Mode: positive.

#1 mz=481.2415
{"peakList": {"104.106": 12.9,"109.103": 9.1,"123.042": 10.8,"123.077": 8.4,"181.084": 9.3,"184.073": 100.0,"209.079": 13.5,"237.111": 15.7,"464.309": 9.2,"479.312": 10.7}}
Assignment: Fragments with one fitting formula: 104.106 C5H14NO+. tR 372 s.

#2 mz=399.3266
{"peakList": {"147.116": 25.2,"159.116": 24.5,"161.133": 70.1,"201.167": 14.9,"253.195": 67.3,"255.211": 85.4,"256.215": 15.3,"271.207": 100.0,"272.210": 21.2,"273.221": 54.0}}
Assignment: Ion formula probably C27H43O2+. Confidence 0.54. tR 469 s.
Peaks:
m/z 273.221 C19H29O+ (C8H14O lost)
m/z 271.207 C19H27O+ (C8H16O lost)
m/z 255.211 C19H27+ (C8H16O2 lost)
m/z 253.195 C19H25+ (C8H18O2 lost)
m/z 161.133 C12H17+
m/z 159.116 C12H15+
m/z 147.116 C11H15+

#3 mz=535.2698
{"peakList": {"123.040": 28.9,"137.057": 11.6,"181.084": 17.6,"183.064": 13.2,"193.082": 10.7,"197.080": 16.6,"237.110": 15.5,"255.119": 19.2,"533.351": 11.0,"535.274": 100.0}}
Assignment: Not annotated. tR 529 s.

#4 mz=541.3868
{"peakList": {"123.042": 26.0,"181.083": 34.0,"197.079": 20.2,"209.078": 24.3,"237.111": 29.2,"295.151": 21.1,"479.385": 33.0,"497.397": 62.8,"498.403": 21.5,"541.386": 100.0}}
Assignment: Neutral losses: CO2 to 497.397. Ranked ion formulas (unconfirmed): C32H54NaO5+ 0.08. tR 582 s.

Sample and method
Source: Ceratotherium simum simum
MS platform: maXis
Preparation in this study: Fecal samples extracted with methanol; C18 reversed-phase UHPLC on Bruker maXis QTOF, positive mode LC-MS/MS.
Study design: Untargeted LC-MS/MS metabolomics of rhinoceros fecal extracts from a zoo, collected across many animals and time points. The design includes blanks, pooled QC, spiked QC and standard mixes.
Material: feces
Extract: methanol
Method: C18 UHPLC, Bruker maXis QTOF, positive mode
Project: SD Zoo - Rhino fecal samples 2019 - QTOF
